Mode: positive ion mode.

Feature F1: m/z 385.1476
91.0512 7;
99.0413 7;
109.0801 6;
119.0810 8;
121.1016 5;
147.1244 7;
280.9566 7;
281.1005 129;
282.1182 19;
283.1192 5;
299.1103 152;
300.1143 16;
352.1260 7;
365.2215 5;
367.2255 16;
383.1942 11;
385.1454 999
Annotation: Tentative composition C16H26NaO9+. Retention 12.0 min.
Chance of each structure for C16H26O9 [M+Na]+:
CC(O)CC(=O)OC(C)CC(=O)OC(C)CC(=O)OC(C)CC(=O)O, p=0.13
something else, p=0.87
Annotated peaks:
385.1454 = precursor
99.0413 = C3H8NaO2+

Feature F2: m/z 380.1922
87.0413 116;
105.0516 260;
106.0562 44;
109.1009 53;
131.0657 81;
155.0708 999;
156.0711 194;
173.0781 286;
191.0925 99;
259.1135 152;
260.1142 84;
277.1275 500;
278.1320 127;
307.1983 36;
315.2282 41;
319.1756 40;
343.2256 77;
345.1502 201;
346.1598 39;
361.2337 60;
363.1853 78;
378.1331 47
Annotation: [M+NH4]+ of C16H26O9; best candidate, uncertain: CC(O)CC(=O)OC(C)CC(=O)OC(C)CC(=O)OC(C)CC(=O)O. Likely class: Carboxylic acids and derivatives. Retention 12.0 min.
Chance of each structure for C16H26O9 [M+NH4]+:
CC(O)CC(=O)OC(C)CC(=O)OC(C)CC(=O)OC(C)CC(=O)O, p=0.52
something else, p=0.48
Annotated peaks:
345.1502 = C16H25O8+ (H2O + NH3 lost)
319.1756 = C15H27O7+ (CH3NO2 lost)
277.1275 = C12H21O7+ (C4H9NO2 lost)
260.1142 = C11H18NO6+ (C5H12O3 lost)
259.1135 = C12H19O6+ (C4H11NO3 lost)
173.0781 = C8H13O4+
155.0708 = C8H11O3+
109.1009 = C8H13+

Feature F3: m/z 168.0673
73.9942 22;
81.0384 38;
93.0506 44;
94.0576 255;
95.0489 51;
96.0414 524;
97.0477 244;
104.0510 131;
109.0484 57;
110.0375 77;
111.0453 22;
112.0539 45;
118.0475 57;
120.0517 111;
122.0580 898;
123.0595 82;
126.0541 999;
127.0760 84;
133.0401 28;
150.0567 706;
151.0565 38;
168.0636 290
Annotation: Tentative composition C8H10NO3+. Retention 12.1 min.

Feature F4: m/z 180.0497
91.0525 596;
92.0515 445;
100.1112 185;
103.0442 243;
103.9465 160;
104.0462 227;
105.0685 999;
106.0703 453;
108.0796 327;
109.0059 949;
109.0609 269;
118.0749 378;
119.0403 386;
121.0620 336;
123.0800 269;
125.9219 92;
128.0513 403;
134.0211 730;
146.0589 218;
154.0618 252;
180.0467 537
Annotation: Tentative composition C9H10NOS+. A better scan would help confirm this. Some main peaks are unassigned, so the spectrum may be mixed. Retention 12.3 min.

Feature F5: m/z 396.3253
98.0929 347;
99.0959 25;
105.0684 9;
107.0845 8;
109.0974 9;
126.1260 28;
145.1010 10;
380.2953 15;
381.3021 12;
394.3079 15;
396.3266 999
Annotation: Composition C27H42NO+; not identified further. Retention 13.1 min.

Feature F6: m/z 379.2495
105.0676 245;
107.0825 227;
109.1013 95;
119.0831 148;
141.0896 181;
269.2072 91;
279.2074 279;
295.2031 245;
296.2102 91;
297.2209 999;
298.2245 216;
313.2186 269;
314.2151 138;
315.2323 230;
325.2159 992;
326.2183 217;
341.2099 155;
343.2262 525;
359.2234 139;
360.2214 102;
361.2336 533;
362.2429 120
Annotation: Tentative composition C22H35O5+. Another ion of the same compound would help confirm this. Retention 13.5 min.
Annotated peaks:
361.2336 = C22H33O4+ (H2O lost)
343.2262 = C22H31O3+ (2 H2O lost)
325.2159 = C22H29O2+ (3 H2O lost)
315.2323 = C21H31O2+ (CH2O2 + H2O lost)
297.2209 = C21H29O+ (CH6O4 lost)
295.2031 = C21H27O+ (CH8O4 lost)
279.2074 = C21H27+ (CH8O5 lost)
269.2072 = C16H29O3+ (C6H6O2 lost)
141.0896 = C8H13O2+
119.0831 = C9H11+
109.1013 = C8H13+
105.0676 = C8H9+

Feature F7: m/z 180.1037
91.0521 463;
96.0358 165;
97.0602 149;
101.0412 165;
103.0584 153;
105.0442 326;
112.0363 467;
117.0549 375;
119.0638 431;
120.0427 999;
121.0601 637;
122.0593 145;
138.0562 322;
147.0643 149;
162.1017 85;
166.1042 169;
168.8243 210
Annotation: Tentative composition C10H14NO2+. A better scan would help confirm this. Some main peaks are unassigned, so the spectrum may be mixed. Retention 13.7 min.

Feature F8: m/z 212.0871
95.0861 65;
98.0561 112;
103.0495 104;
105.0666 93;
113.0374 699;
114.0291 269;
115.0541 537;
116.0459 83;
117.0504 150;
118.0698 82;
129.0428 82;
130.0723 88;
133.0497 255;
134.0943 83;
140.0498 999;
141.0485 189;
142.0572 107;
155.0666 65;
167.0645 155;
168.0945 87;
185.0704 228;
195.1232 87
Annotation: Mass differences fit CH3NO to 167.0645. Small ions: 95.0861 C7H11+. Retention 13.8 min.

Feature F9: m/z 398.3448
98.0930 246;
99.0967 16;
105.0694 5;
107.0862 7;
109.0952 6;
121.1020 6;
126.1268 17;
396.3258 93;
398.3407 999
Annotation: Composition C27H44NO+; not identified further. Retention 13.9 min.

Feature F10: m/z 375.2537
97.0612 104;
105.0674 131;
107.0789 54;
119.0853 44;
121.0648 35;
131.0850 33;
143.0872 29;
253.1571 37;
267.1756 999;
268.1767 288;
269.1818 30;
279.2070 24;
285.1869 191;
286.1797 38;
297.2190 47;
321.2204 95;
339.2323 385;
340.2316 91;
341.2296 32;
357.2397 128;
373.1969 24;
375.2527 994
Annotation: Tentative composition C23H35O4+. Retention 14.0 min.

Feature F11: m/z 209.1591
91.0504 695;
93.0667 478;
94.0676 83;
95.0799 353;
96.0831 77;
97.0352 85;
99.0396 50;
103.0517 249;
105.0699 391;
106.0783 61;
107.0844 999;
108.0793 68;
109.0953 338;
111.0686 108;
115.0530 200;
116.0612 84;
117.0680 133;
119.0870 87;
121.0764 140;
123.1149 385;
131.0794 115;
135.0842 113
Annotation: Unassigned. Retention 14.1 min.

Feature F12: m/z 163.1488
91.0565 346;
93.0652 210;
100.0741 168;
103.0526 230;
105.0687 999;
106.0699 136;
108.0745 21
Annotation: Tentative composition C12H19+. A better scan would help confirm this. Some main peaks are unassigned, so the spectrum may be mixed. Retention 14.1 min.

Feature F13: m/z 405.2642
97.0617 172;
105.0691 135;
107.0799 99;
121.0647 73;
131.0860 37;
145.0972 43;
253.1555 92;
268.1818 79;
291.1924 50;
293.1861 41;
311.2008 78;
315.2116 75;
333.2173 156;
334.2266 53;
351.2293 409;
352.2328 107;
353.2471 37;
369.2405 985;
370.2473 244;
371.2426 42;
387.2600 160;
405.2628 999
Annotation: Likely formula C24H36O5 ([M+H]+, ion C24H37O5+). Likely class: Steroids and steroid derivatives. Retention 14.3 min.
Annotated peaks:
405.2628 = precursor
369.2405 = C24H33O3+ (2 H2O lost)
351.2293 = C24H31O2+ (3 H2O lost)
333.2173 = C24H29O+ (H8O4 lost)
311.2008 = C21H27O2+ (C3H10O3 lost)
293.1861 = C21H25O+ (C3H12O4 lost)
291.1924 = C18H27O3+ (C6H10O2 lost)
121.0647 = C8H9O+
105.0691 = C8H9+

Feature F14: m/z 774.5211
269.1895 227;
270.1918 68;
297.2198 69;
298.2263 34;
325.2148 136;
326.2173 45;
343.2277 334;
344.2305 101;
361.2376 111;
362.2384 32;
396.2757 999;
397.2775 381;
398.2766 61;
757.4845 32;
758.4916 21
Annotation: Likely formula C22H34O5 ([2M+NH4]+, ion C44H72NO10+). Another ion of the same compound would help confirm this. Retention 14.4 min.
Annotated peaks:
398.2766 = C18H40NO8+
396.2757 = C22H38NO5+
361.2376 = C22H33O4+
325.2148 = C22H29O2+
297.2198 = C21H29O+
269.1895 = C19H25O+

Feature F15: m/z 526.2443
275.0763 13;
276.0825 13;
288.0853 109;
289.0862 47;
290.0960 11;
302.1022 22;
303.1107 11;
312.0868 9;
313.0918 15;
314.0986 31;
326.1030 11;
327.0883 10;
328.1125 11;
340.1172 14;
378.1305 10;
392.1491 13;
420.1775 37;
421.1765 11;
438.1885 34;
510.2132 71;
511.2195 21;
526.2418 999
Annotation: Candidate ion formulas, none certain: C29H36NO8+ (score 0.31, explains 97%). Retention 15.1 min.

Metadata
Sample origin: Bacteria (unidentified marine isolate)
Mass spectrometer: micrOTOF-Q II
Preparation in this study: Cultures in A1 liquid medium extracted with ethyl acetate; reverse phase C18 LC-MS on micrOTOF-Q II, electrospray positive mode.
This injection: material: bacterial culture extract; insecticidal activity class: C; extract: ethyl acetate; method: C18 reverse phase, ESI positive, micrOTOF-Q II; medium: A1 liquid medium
Study: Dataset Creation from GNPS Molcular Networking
Keywords: Marine, Bacteria
